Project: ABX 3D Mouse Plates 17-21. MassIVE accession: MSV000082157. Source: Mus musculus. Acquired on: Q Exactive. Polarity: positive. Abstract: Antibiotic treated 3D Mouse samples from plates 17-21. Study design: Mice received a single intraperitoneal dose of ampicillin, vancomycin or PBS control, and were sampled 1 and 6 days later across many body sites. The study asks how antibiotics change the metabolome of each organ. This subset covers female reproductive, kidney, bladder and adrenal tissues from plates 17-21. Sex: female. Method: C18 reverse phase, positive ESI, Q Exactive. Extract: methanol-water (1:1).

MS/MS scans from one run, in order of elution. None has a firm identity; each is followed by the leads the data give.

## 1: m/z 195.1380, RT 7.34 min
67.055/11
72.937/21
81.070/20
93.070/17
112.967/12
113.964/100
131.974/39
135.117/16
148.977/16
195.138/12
Ion C12H19O2+, likely [M+H]+ of C12H18O2; structure open. Much of the strong signal is not assigned to this ion.

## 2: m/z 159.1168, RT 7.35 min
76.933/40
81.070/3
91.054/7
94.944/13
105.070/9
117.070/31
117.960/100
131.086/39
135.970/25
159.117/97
Composition C12H15+; not identified further. Much of the strong signal is not assigned to this ion.

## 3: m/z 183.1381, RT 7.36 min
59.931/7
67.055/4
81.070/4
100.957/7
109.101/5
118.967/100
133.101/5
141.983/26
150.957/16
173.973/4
Tentative composition C11H19O2+. Much of the strong signal is not assigned to this ion.

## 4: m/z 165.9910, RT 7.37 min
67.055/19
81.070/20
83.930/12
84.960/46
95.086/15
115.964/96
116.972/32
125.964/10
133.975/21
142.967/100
Likely inorganic or metal-containing ion. (p = 0.80)

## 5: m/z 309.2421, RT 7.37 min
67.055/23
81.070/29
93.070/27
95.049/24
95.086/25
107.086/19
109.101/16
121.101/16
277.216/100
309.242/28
Probably FA 18:3;O methyl ester, C19H32O3, as [M+H]+. (p = 0.74).
Peaks:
  m/z 309.242 C19H33O3+ precursor
  m/z 277.216 C18H29O2+ (loss of CH4O)
  m/z 121.101 C9H13+ (loss of C10H20O3)
  m/z 109.101 C8H13+
  m/z 107.086 C8H11+
  m/z 95.086 C7H11+
  m/z 95.049 C6H7O+
  m/z 93.070 C7H9+
  m/z 81.070 C6H9+
  m/z 67.055 C5H7+

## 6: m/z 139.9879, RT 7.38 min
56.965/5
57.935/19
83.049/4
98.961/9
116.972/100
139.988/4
Likely inorganic or metal-containing ion. A better scan would help confirm this. (p = 0.78)

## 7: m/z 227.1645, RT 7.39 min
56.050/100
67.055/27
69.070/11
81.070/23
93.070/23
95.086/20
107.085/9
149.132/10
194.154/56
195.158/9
Tentative composition C13H23O3+.

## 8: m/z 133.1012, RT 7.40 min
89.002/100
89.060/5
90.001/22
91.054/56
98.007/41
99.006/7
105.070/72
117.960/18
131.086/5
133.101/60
Composition C10H13+; not identified further.

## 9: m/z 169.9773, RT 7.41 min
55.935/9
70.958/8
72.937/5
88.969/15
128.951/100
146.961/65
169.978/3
Likely inorganic or metal-containing ion. (p = 0.80)

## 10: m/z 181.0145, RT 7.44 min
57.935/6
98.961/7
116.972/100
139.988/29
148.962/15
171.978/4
Likely inorganic or metal-containing ion. (p = 0.80)

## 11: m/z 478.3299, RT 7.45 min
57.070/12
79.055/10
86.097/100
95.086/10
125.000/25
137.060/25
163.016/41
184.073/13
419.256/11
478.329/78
Probably LPC 16:0, C24H50NO7P, as [M+H-H2O]+. (p = 0.72).
Peaks:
  m/z 478.329 C24H49NO6P+ precursor
  m/z 419.256 C21H40O6P+ (loss of C3H9N)
  m/z 184.073 C5H15NO4P+
  m/z 163.016 C5H8O4P+
  m/z 137.060 C8H9O2+
  m/z 125.000 C2H6O4P+
  m/z 95.086 C7H11+
  m/z 86.097 C5H12N+
  m/z 79.055 C6H7+
  m/z 57.070 C4H9+

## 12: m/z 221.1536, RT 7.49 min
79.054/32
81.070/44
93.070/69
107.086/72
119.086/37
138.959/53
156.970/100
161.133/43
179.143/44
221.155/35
Composition C14H21O2+; not identified further. (p = 1.00).
Peaks:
  m/z 221.155 C14H21O2+ precursor
  m/z 179.143 C12H19O+ (loss of C2H2O)
  m/z 161.133 C12H17+ (loss of C2H4O2)
  m/z 119.086 C9H11+ (loss of C5H10O2)
  m/z 107.086 C8H11+ (loss of C6H10O2)
  m/z 93.070 C7H9+ (loss of C7H12O2)
  m/z 81.070 C6H9+ (loss of C8H12O2)
  m/z 79.054 C6H7+ (loss of C8H14O2)

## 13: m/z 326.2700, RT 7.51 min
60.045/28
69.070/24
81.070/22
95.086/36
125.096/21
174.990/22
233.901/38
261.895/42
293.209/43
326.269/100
Tentative composition C19H36NO3+. A better scan would help confirm this. (p = 0.87).
Peaks:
  m/z 326.269 C19H36NO3+ precursor
  m/z 125.096 C8H13O+
  m/z 95.086 C7H11+
  m/z 81.070 C6H9+
  m/z 69.070 C5H9+
  m/z 60.045 C2H6NO+

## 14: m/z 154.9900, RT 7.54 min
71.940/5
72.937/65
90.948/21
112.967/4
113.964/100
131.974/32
Likely inorganic or metal-containing ion. (p = 0.80)

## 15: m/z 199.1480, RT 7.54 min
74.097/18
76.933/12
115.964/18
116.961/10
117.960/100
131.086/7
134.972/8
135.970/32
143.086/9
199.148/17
Tentative composition C15H19+. This spectrum alone may not be enough to confirm it. Much of the strong signal is not assigned to this ion.
